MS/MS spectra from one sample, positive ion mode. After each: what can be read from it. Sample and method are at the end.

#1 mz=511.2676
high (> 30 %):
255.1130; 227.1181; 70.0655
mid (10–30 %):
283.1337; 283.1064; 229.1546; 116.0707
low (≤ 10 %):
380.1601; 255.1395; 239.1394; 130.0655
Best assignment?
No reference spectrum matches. No formula scored well. By mass alone: 130.0655 C9H8N+, 116.0707 C5H10NO2+, 70.0655 C4H8N+. Eluted at 515 s.

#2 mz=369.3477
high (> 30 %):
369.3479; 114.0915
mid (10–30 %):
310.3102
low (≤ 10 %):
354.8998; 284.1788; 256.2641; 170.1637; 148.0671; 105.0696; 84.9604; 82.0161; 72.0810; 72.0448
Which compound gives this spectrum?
C22H45N2O2+; most likely C22H44N2O2 as [M+H]+. No structure assigned. Eluted at 519 s.
Peak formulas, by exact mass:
72.0448 C3H6NO+
72.0810 C4H10N+
114.0915 C6H12NO+
256.2641 C16H34NO+
310.3102 C20H40NO+ loss of C2H5NO
369.3479 precursor

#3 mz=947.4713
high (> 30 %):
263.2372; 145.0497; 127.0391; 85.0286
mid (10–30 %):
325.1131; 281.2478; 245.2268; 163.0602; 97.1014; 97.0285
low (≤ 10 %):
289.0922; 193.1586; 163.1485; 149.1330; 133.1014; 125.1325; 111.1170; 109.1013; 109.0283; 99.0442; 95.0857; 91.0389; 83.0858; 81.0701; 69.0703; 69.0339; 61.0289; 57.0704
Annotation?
Tentative composition C42H75O23+. Eluted at 524 s.
Peak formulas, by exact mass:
57.0704 C4H9+
69.0339 C4H5O+
69.0703 C5H9+
81.0701 C6H9+
83.0858 C6H11+
85.0286 C4H5O2+
91.0389 C3H7O3+
95.0857 C7H11+
97.0285 C5H5O2+
97.1014 C7H13+
99.0442 C5H7O2+
109.0283 C6H5O2+
111.1170 C8H15+
125.1325 C9H17+
127.0391 C6H7O3+
145.0497 C6H9O4+
149.1330 C11H17+
163.0602 C6H11O5+
163.1485 C12H19+
245.2268 C18H29+
263.2372 C18H31O+
281.2478 C18H33O2+
289.0922 C12H17O8+
325.1131 C12H21O10+

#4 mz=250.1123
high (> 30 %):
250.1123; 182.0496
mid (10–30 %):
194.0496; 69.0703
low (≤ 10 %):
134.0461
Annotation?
[M+H]+ of C11H15N5S; best candidate, uncertain: N-(3-methylbut-2-enyl)-2-methylsulfanyl-7H-purin-6-amine, CSc1nc(NCC=C(C)C)c2[nH]cnc2n1. Eluted at 534 s.
Peak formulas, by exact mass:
69.0703 C5H9+
182.0496 C6H8N5S+ loss of C5H8
194.0496 C7H8N5S+ loss of C4H8
250.1123 precursor
Possible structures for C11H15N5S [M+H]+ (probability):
0.62 N-(3-methylbut-2-enyl)-2-methylsulfanyl-7H-purin-6-amine, CSc1nc(NCC=C(C)C)c2[nH]cnc2n1
0.38 none of these

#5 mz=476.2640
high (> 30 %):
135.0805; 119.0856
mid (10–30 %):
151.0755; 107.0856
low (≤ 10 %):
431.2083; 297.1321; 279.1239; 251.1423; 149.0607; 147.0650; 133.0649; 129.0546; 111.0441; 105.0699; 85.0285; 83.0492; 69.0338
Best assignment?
Tentative composition C26H38NO7+. Eluted at 549 s.
Peak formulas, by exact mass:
69.0338 C4H5O+
107.0856 C8H11+
119.0856 C9H11+
129.0546 C6H9O3+
133.0649 C9H9O+
135.0805 C9H11O+
151.0755 C9H11O2+
431.2083 C24H31O7+ loss of C2H7N

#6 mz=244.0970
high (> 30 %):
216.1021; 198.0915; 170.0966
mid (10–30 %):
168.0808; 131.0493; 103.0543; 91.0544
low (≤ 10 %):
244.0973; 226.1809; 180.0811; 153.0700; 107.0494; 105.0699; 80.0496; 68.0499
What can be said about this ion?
[M+H]+ of C14H13NO3, probably 2-(2-formylpyrrol-1-yl)-3-phenylpropanoic acid, O=Cc1cccn1C(Cc1ccccc1)C(=O)O. Eluted at 554 s.
Peak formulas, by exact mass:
68.0499 C4H6N+
80.0496 C5H6N+
91.0544 C7H7+ benzyl/tropylium
103.0543 C8H7+
105.0699 C8H9+
107.0494 C7H7O+
131.0493 C9H7O+
168.0808 C12H10N+ loss of C2H4O3
170.0966 C12H12N+ loss of C2H2O3
180.0811 C13H10N+ loss of CH2O2 + H2O
198.0915 C13H12NO+ loss of CH2O2
216.1021 C13H14NO2+ loss of CO
244.0973 precursor
Possible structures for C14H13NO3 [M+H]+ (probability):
0.71 2-(2-formylpyrrol-1-yl)-3-phenylpropanoic acid, O=Cc1cccn1C(Cc1ccccc1)C(=O)O
0.04 O=C(O)C1=CCC2C(Cc3ccccc3)C(=O)N12
0.25 none of these

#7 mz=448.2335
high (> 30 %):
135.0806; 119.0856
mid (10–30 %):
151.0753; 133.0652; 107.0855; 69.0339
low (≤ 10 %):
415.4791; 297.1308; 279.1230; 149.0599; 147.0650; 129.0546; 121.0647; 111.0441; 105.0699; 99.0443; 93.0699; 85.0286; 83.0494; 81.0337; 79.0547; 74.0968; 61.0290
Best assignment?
C24H34NO7+; most likely C24H30O7 as [M+NH4]+. No structure assigned. Eluted at 561 s.
Peak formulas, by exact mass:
69.0339 C4H5O+
83.0494 C5H7O+
85.0286 C4H5O2+
93.0699 C7H9+
105.0699 C8H9+
107.0855 C8H11+
111.0441 C6H7O2+
119.0856 C9H11+
129.0546 C6H9O3+
133.0652 C9H9O+
135.0806 C9H11O+
147.0650 C6H11O4+
151.0753 C9H11O2+

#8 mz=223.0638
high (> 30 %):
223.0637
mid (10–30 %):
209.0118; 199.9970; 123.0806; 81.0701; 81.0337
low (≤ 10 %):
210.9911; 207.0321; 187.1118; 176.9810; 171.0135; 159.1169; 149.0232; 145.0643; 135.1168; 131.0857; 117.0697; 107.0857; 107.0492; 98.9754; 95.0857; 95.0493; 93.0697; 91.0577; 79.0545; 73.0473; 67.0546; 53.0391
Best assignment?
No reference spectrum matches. No formula scored well. By mass alone: 131.0857 C10H11+, 117.0697 C9H9+, 107.0857 C8H11+, 107.0492 C7H7O+, 95.0857 C7H11+, 95.0493 C6H7O+, 93.0697 C7H9+, 81.0701 C6H9+, 81.0337 C5H5O+, 79.0545 C6H7+, 67.0546 C5H7+, 53.0391 C4H5+. Eluted at 586 s.

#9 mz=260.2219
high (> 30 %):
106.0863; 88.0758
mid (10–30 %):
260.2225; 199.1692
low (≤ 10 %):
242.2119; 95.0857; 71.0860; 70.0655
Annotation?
[M+H]+ of C14H29NO3, probably N,N-bis(2-hydroxyethyl)decanamide, CCCCCCCCCC(=O)N(CCO)CCO. Eluted at 596 s.
Peak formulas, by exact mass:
70.0655 C4H8N+
88.0758 C4H10NO+
106.0863 C4H12NO2+
199.1692 C12H23O2+ loss of C2H7NO
260.2225 precursor
Possible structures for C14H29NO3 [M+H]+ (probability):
0.77 N,N-bis(2-hydroxyethyl)decanamide, CCCCCCCCCC(=O)N(CCO)CCO
0.23 none of these

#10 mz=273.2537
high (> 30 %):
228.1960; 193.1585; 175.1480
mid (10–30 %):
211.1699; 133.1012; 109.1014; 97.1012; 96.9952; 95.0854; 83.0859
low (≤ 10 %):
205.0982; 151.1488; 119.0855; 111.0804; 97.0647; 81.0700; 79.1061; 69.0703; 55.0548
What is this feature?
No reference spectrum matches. Formula candidates: C15H33N2O2+ (63% of fragment height). Losses from the precursor: C2H7N to 228.1960. By mass alone: 109.1014 C8H13+, 97.1012 C7H13+, 95.0854 C7H11+, 83.0859 C6H11+, 81.0700 C6H9+, 69.0703 C5H9+, 55.0548 C4H7+. Eluted at 597 s.

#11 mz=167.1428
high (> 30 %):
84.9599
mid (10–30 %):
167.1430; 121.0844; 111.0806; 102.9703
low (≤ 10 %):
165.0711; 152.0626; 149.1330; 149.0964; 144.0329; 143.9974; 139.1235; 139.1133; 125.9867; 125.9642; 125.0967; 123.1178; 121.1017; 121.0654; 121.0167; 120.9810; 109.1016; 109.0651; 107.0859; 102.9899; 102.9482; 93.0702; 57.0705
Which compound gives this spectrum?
C11H19O+; most likely C11H18O as [M+H]+. No structure assigned. Eluted at 608 s.

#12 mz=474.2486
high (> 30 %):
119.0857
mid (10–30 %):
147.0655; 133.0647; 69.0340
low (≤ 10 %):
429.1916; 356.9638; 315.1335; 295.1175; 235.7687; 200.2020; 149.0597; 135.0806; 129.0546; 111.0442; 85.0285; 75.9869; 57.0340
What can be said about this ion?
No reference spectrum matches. Formula candidates: C26H36NO7+ (87% of fragment height). Under C26H36NO7+: fragment formulas: 429.1916 C24H29O7+, 149.0597 C9H9O2+, 147.0655 C6H11O4+, 135.0806 C9H11O+, 133.0647 C9H9O+, 129.0546 C6H9O3+, 119.0857 C9H11+, 111.0442 C6H7O2+, 69.0340 C4H5O+. Eluted at 627 s.

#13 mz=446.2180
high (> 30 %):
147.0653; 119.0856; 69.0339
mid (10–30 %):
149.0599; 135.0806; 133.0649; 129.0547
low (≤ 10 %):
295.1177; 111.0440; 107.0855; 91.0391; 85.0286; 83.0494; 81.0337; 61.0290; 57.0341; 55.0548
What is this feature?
Tentative composition C24H32NO7+. Another ion of the same compound would help confirm this. Eluted at 633 s.
Peak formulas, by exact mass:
57.0341 C3H5O+
69.0339 C4H5O+
83.0494 C5H7O+
85.0286 C4H5O2+
107.0855 C8H11+
111.0440 C6H7O2+
119.0856 C9H11+
129.0547 C6H9O3+
133.0649 C9H9O+
135.0806 C9H11O+
147.0653 C6H11O4+
149.0599 C9H9O2+

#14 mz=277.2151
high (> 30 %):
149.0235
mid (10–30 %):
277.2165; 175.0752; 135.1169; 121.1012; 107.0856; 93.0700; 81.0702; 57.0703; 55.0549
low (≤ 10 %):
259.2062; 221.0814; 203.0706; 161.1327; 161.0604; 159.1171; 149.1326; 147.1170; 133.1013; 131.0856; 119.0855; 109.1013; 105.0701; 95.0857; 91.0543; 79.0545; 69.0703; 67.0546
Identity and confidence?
Composition C18H29O2+; not identified further. Eluted at 652 s.

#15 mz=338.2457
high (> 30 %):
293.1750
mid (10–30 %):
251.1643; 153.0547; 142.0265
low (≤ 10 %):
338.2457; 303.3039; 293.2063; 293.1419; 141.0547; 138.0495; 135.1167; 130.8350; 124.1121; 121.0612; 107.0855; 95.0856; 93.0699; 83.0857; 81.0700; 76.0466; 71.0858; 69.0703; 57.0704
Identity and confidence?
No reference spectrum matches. No formula scored well. By mass alone: 153.0547 C8H9O3+, 135.1167 C10H15+, 95.0856 C7H11+, 83.0857 C6H11+. Eluted at 659 s.

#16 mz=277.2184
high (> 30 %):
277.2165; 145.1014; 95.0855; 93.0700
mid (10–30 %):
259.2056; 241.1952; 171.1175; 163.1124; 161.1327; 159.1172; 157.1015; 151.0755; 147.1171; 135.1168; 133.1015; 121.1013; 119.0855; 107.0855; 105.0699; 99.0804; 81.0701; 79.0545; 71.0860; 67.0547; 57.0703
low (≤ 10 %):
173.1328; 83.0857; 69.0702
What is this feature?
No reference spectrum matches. No formula scored well. By mass alone: 173.1328 C13H17+, 163.1124 C11H15O+, 161.1327 C12H17+, 159.1172 C12H15+, 147.1171 C11H15+, 145.1014 C11H13+, 133.1015 C10H13+, 83.0857 C6H11+, 81.0701 C6H9+, 79.0545 C6H7+, 71.0860 C5H11+, 69.0702 C5H9+, 67.0547 C5H7+, 57.0703 C4H9+. Eluted at 659 s.

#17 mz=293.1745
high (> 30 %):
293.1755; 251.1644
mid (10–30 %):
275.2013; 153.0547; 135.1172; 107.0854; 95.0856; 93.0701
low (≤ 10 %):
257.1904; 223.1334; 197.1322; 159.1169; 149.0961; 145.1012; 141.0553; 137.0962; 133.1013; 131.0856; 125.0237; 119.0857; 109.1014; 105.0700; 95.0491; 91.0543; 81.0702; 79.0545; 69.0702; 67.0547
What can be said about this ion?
Tentative composition C17H25O4+. Eluted at 660 s.
Peak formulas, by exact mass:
67.0547 C5H7+
69.0702 C5H9+
79.0545 C6H7+
81.0702 C6H9+
91.0543 C7H7+
93.0701 C7H9+
95.0491 C6H7O+
95.0856 C7H11+
105.0700 C8H9+
107.0854 C8H11+
109.1014 C8H13+
119.0857 C9H11+
125.0237 C6H5O3+
131.0856 C10H11+
133.1013 C10H13+
135.1172 C10H15+
137.0962 C9H13O+
141.0553 C7H9O3+
145.1012 C11H13+
149.0961 C10H13O+
153.0547 C8H9O3+
159.1169 C12H15+
197.1322 C15H17+ loss of C2H8O4
223.1334 C13H19O3+ loss of C4H6O
251.1644 C15H23O3+ loss of C2H2O
293.1755 precursor

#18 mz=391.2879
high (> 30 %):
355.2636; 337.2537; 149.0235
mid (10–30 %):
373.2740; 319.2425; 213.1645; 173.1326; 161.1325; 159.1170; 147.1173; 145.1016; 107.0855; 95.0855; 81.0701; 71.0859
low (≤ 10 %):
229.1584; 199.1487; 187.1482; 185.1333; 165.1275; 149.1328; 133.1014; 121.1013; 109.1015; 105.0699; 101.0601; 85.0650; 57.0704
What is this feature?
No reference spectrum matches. No formula scored well. By mass alone: 173.1326 C13H17+, 165.1275 C11H17O+, 161.1325 C12H17+, 159.1170 C12H15+, 149.1328 C11H17+, 147.1173 C11H15+, 145.1016 C11H13+, 133.1014 C10H13+, 121.1013 C9H13+, 109.1015 C8H13+, 107.0855 C8H11+, 105.0699 C8H9+, 101.0601 C5H9O2+, 95.0855 C7H11+, 85.0650 C5H9O+, 81.0701 C6H9+, 71.0859 C5H11+, 57.0704 C4H9+. Eluted at 661 s.

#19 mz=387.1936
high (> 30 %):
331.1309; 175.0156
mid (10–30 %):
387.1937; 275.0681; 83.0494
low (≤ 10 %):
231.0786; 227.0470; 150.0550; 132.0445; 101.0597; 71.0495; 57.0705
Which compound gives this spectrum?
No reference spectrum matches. No formula scored well. Losses from the precursor: C4H8 to 331.1309. By mass alone: 101.0597 C5H9O2+, 83.0494 C5H7O+, 71.0495 C4H7O+, 57.0705 C4H9+. Eluted at 664 s.

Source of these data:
Source given for the study: 818|Bacteroides thetaiotaomicron
Mass spectrometer: Q Exactive
Sample: method: C18 reverse phase, positive mode, Q Exactive; time: 72 h; medium: PSB; treatment: Fries extract; extract: C18 SPE, methanol-water (1:1)
Data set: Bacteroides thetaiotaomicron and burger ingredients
